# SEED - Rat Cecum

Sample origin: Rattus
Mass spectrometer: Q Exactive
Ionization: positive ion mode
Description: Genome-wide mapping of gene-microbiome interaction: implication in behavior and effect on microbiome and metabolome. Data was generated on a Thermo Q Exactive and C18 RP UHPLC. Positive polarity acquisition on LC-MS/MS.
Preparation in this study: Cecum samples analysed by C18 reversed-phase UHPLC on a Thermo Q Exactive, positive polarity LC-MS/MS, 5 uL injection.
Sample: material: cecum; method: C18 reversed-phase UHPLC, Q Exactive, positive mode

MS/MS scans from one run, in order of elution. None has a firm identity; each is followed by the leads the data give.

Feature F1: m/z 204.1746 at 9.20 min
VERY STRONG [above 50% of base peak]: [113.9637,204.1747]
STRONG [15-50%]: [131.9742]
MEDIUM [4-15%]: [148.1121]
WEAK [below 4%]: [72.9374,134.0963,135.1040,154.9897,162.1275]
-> Best ion formula, uncertain: C14H22N+. The call may need more than this one scan.

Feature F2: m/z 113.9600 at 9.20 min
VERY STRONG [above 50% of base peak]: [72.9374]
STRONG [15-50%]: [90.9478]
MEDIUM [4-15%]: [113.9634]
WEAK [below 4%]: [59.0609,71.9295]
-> Reads as inorganic or metal-containing ion. Confidence 0.80.

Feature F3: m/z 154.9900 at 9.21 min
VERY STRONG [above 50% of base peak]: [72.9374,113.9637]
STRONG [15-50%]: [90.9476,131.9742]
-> Reads as inorganic or metal-containing ion. Confidence 0.80.

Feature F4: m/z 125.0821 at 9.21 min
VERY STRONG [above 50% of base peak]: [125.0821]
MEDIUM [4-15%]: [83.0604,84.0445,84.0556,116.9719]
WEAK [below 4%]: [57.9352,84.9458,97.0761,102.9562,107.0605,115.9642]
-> Best ion formula, uncertain: C5H9N4+.

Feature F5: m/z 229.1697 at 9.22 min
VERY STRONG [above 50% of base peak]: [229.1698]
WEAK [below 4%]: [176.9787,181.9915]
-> Best ion formula, uncertain: C15H21N2+. This scan alone may not settle the call.

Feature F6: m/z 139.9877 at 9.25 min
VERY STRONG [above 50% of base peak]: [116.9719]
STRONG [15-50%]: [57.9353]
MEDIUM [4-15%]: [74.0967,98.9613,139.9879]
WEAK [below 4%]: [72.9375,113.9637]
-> Reads as inorganic or metal-containing ion. This scan alone may not settle the call. Confidence 0.78.

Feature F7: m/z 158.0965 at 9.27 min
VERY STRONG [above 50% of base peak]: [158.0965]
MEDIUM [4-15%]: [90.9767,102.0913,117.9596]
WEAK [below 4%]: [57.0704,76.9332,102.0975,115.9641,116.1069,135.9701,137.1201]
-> Reads as inorganic or metal-containing ion. This scan alone may not settle the call. Confidence 0.78.

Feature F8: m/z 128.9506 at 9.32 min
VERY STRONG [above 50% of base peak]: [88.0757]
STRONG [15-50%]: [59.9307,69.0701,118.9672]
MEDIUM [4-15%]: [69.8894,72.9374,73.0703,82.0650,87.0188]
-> Reads as inorganic or metal-containing ion. This scan alone may not settle the call. Confidence 0.78.
